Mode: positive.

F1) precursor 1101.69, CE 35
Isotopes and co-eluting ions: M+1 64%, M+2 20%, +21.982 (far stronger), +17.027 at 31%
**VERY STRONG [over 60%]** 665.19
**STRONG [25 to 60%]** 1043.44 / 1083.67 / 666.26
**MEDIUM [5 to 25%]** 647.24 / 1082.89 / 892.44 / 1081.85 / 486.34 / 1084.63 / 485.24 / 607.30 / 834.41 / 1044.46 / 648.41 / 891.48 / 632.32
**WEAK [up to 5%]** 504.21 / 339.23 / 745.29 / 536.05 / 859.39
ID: Tentatively Aureobasidin A, CCC(C)C1NC(=O)C2CCCN2C(=O)C(Cc2ccccc2)N(C)C(=O)C(Cc2ccccc2)NC(=O)C(C(C)C)N(C)C(=O)C(C(C)CC)OC(=O)C(C(C)(C)O)N(C)C(=O)C(CC(C)C)NC(=O)C(C(C)C)N(C)C1=O or a related isomer (C60H92N8O11, [M+H]+). A better scan would help confirm this. RT 51.4 min.
Ranked candidates for C60H92N8O11 [M+H]+: 0.52 Aureobasidin A, CCC(C)C1NC(=O)C2CCCN2C(=O)C(Cc2ccccc2)N(C)C(=O)C(Cc2ccccc2)NC(=O)C(C(C)C)N(C)C(=O)C(C(C)CC)OC(=O)C(C(C)(C)O)N(C)C(=O)C(CC(C)C)NC(=O)C(C(C)C)N(C)C1=O; 0.48 something else

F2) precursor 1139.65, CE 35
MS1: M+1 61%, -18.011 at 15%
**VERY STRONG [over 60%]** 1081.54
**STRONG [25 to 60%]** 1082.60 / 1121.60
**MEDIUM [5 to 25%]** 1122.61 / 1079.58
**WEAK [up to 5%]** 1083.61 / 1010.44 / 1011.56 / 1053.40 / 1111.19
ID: Ion formula probably C60H92KN8O11+. Another ion of the same compound would help confirm this. RT 51.5 min.

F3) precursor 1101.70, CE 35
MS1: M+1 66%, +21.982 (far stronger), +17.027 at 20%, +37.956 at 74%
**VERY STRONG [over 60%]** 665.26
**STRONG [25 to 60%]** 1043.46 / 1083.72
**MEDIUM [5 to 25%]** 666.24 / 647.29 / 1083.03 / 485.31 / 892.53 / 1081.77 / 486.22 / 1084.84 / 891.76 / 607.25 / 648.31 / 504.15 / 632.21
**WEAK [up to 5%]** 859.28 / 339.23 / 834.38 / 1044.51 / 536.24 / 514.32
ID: Tentatively Aureobasidin A, CCC(C)C1NC(=O)C2CCCN2C(=O)C(Cc2ccccc2)N(C)C(=O)C(Cc2ccccc2)NC(=O)C(C(C)C)N(C)C(=O)C(C(C)CC)OC(=O)C(C(C)(C)O)N(C)C(=O)C(CC(C)C)NC(=O)C(C(C)C)N(C)C1=O or a related isomer (C60H92N8O11, [M+H]+). RT 51.5 min.
Ranked candidates for C60H92N8O11 [M+H]+: 0.56 Aureobasidin A, CCC(C)C1NC(=O)C2CCCN2C(=O)C(Cc2ccccc2)N(C)C(=O)C(Cc2ccccc2)NC(=O)C(C(C)C)N(C)C(=O)C(C(C)CC)OC(=O)C(C(C)(C)O)N(C)C(=O)C(CC(C)C)NC(=O)C(C(C)C)N(C)C1=O; 0.04 CCC(C)C1OC(=O)C(C(C)(C)O)N(C)C(=O)C(CC(C)C)NC(=O)C(C(C)C)N(C)C(=O)C(CC(C)C)NC(=O)C2CCCN2C(=O)C(Cc2ccccc2)N(C)C(=O)C(Cc2ccccc2)NC(=O)C(C(C)C)N(C)C1=O; 0.40 something else

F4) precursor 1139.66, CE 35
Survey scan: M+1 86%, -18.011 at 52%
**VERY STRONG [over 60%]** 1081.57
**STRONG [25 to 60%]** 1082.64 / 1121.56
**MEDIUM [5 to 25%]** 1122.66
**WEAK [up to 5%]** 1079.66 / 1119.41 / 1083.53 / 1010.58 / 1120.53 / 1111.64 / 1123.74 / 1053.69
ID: Tentatively Aureobasidin A, CCC(C)C1NC(=O)C2CCCN2C(=O)C(Cc2ccccc2)N(C)C(=O)C(Cc2ccccc2)NC(=O)C(C(C)C)N(C)C(=O)C(C(C)CC)OC(=O)C(C(C)(C)O)N(C)C(=O)C(CC(C)C)NC(=O)C(C(C)C)N(C)C1=O or a related isomer (C60H92N8O11, [M+K]+). Another ion of the same compound would help confirm this. RT 51.5 min.

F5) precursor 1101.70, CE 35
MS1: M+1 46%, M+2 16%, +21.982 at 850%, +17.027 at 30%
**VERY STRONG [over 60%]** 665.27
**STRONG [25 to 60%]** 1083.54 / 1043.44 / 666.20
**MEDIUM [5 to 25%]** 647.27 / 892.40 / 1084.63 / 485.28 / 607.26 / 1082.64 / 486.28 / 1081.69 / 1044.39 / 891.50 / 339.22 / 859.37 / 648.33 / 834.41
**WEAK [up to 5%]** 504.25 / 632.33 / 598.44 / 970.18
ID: Tentatively Aureobasidin A, CCC(C)C1NC(=O)C2CCCN2C(=O)C(Cc2ccccc2)N(C)C(=O)C(Cc2ccccc2)NC(=O)C(C(C)C)N(C)C(=O)C(C(C)CC)OC(=O)C(C(C)(C)O)N(C)C(=O)C(CC(C)C)NC(=O)C(C(C)C)N(C)C1=O or a related isomer (C60H92N8O11, [M+H]+). RT 51.5 min.
Ranked candidates for C60H92N8O11 [M+H]+: 0.56 Aureobasidin A, CCC(C)C1NC(=O)C2CCCN2C(=O)C(Cc2ccccc2)N(C)C(=O)C(Cc2ccccc2)NC(=O)C(C(C)C)N(C)C(=O)C(C(C)CC)OC(=O)C(C(C)(C)O)N(C)C(=O)C(CC(C)C)NC(=O)C(C(C)C)N(C)C1=O; 0.03 CCC(C)C1OC(=O)C(C(C)(C)O)N(C)C(=O)C(CC(C)C)NC(=O)C(C(C)C)N(C)C(=O)C(CC(C)C)NC(=O)C2CCCN2C(=O)C(Cc2ccccc2)N(C)C(=O)C(Cc2ccccc2)NC(=O)C(C(C)C)N(C)C1=O; 0.41 something else

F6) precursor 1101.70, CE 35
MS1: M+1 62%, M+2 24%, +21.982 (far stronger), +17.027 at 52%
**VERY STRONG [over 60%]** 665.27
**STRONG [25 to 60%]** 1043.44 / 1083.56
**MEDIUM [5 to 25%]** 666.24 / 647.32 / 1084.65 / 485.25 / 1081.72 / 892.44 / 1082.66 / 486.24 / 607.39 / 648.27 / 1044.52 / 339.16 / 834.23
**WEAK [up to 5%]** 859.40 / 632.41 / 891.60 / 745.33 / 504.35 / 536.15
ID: Tentatively Aureobasidin A, CCC(C)C1NC(=O)C2CCCN2C(=O)C(Cc2ccccc2)N(C)C(=O)C(Cc2ccccc2)NC(=O)C(C(C)C)N(C)C(=O)C(C(C)CC)OC(=O)C(C(C)(C)O)N(C)C(=O)C(CC(C)C)NC(=O)C(C(C)C)N(C)C1=O or a related isomer (C60H92N8O11, [M+H]+). A better scan would help confirm this. RT 51.6 min.
Ranked candidates for C60H92N8O11 [M+H]+: 0.52 Aureobasidin A, CCC(C)C1NC(=O)C2CCCN2C(=O)C(Cc2ccccc2)N(C)C(=O)C(Cc2ccccc2)NC(=O)C(C(C)C)N(C)C(=O)C(C(C)CC)OC(=O)C(C(C)(C)O)N(C)C(=O)C(CC(C)C)NC(=O)C(C(C)C)N(C)C1=O; 0.48 something else

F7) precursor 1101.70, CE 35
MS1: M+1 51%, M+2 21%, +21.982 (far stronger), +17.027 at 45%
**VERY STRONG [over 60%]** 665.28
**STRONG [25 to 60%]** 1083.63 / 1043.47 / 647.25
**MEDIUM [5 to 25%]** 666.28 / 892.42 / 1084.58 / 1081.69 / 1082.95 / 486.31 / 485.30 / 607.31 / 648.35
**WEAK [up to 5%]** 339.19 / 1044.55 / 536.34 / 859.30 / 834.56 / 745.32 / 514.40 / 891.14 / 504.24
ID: Tentatively Aureobasidin A, CCC(C)C1NC(=O)C2CCCN2C(=O)C(Cc2ccccc2)N(C)C(=O)C(Cc2ccccc2)NC(=O)C(C(C)C)N(C)C(=O)C(C(C)CC)OC(=O)C(C(C)(C)O)N(C)C(=O)C(CC(C)C)NC(=O)C(C(C)C)N(C)C1=O or a related isomer (C60H92N8O11, [M+H]+). A better scan would help confirm this. RT 51.6 min.
Ranked candidates for C60H92N8O11 [M+H]+: 0.52 Aureobasidin A, CCC(C)C1NC(=O)C2CCCN2C(=O)C(Cc2ccccc2)N(C)C(=O)C(Cc2ccccc2)NC(=O)C(C(C)C)N(C)C(=O)C(C(C)CC)OC(=O)C(C(C)(C)O)N(C)C(=O)C(CC(C)C)NC(=O)C(C(C)C)N(C)C1=O; 0.48 something else

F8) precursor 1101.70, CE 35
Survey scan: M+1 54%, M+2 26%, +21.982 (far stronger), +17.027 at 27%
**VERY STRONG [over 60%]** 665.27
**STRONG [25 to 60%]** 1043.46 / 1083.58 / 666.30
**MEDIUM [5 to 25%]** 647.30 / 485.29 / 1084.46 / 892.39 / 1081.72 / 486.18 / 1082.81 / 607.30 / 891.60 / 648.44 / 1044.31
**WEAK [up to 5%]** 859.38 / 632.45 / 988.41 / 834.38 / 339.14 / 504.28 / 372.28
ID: Tentatively Aureobasidin A, CCC(C)C1NC(=O)C2CCCN2C(=O)C(Cc2ccccc2)N(C)C(=O)C(Cc2ccccc2)NC(=O)C(C(C)C)N(C)C(=O)C(C(C)CC)OC(=O)C(C(C)(C)O)N(C)C(=O)C(CC(C)C)NC(=O)C(C(C)C)N(C)C1=O or a related isomer (C60H92N8O11, [M+H]+). A better scan would help confirm this. RT 51.6 min.
Ranked candidates for C60H92N8O11 [M+H]+: 0.52 Aureobasidin A, CCC(C)C1NC(=O)C2CCCN2C(=O)C(Cc2ccccc2)N(C)C(=O)C(Cc2ccccc2)NC(=O)C(C(C)C)N(C)C(=O)C(C(C)CC)OC(=O)C(C(C)(C)O)N(C)C(=O)C(CC(C)C)NC(=O)C(C(C)C)N(C)C1=O; 0.48 something else

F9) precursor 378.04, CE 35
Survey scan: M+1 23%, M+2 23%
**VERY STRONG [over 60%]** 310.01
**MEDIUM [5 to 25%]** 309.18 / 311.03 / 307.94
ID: Reads as inorganic or metal-containing ion. A better scan would help confirm this. RT 53.4 min.

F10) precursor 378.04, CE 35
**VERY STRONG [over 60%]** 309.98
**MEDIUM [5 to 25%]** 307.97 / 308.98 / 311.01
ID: Reads as inorganic or metal-containing ion. RT 53.4 min.

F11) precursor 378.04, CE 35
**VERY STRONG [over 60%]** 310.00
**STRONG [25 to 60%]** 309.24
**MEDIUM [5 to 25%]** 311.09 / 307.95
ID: Reads as inorganic or metal-containing ion. A better scan would help confirm this. RT 53.4 min.

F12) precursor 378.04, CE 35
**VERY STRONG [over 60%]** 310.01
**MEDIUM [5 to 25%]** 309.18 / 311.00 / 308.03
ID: Reads as inorganic or metal-containing ion. A better scan would help confirm this. RT 53.4 min.

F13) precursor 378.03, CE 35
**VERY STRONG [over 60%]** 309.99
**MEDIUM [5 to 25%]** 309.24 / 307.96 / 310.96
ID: Reads as inorganic or metal-containing ion. A better scan would help confirm this. RT 53.4 min.

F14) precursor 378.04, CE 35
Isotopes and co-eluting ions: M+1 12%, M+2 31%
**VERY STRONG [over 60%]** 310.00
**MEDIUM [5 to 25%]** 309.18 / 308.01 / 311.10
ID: Tentatively Prochloraz, CCCN(CCOc1c(Cl)cc(Cl)cc1Cl)C(=O)n1ccnc1 (C15H16Cl3N3O2, [M+H]+). The selected precursor is its M+2 isotope peak. RT 53.5 min.

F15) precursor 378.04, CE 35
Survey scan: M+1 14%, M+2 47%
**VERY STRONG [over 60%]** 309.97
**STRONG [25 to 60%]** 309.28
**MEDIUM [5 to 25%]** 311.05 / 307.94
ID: Reads as inorganic or metal-containing ion. A better scan would help confirm this. RT 53.5 min.

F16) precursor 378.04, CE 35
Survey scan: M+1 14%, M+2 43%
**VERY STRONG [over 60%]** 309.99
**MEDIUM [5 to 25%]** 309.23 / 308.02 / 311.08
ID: Tentatively Prochloraz, CCCN(CCOc1c(Cl)cc(Cl)cc1Cl)C(=O)n1ccnc1 (C15H16Cl3N3O2, [M+H]+). The selected precursor is its M+2 isotope peak. RT 53.5 min.

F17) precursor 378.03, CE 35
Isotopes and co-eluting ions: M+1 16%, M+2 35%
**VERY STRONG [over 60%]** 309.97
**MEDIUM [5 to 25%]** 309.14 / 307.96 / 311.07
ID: Reads as inorganic or metal-containing ion. A better scan would help confirm this. RT 53.6 min.

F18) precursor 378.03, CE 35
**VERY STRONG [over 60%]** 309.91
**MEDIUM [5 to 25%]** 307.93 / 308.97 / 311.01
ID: Reads as inorganic or metal-containing ion. RT 53.6 min.

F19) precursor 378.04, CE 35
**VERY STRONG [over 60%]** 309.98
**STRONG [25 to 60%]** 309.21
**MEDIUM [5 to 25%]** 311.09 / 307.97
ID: Reads as inorganic or metal-containing ion. RT 53.7 min.

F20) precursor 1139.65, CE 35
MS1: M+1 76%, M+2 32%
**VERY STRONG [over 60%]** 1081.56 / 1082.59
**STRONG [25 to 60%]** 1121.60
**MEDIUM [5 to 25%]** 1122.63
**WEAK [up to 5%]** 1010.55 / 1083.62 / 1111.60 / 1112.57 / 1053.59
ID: Ion formula probably C60H92KN8O11+. Another ion of the same compound would help confirm this. RT 55.6 min.

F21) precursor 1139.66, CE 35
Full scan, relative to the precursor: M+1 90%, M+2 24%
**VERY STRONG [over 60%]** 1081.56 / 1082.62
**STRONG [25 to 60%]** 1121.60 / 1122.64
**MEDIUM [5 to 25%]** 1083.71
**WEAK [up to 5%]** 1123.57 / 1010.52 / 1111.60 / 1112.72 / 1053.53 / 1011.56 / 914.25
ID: Tentatively Aureobasidin A, CCC(C)C1NC(=O)C2CCCN2C(=O)C(Cc2ccccc2)N(C)C(=O)C(Cc2ccccc2)NC(=O)C(C(C)C)N(C)C(=O)C(C(C)CC)OC(=O)C(C(C)(C)O)N(C)C(=O)C(CC(C)C)NC(=O)C(C(C)C)N(C)C1=O or a related isomer (C60H92N8O11, [M+K]+). Another ion of the same compound would help confirm this. RT 55.6 min.

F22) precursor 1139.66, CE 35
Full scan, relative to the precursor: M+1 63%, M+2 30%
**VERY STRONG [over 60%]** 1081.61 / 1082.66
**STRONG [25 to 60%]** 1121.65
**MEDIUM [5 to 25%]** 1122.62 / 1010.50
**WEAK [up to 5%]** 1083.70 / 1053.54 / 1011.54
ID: Tentatively Aureobasidin A, CCC(C)C1NC(=O)C2CCCN2C(=O)C(Cc2ccccc2)N(C)C(=O)C(Cc2ccccc2)NC(=O)C(C(C)C)N(C)C(=O)C(C(C)CC)OC(=O)C(C(C)(C)O)N(C)C(=O)C(CC(C)C)NC(=O)C(C(C)C)N(C)C1=O or a related isomer (C60H92N8O11, [M+K]+). Another ion of the same compound would help confirm this. RT 55.6 min.

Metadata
Listed for the study as a whole: Arabidopsis thaliana, blank sample
MS platform: LTQ-FT (Thermo Fisher Scientific)
Sample metadata: ecotype: Col-0; organism: Arabidopsis thaliana; genotype: wild-type; tissue: leaf
Study: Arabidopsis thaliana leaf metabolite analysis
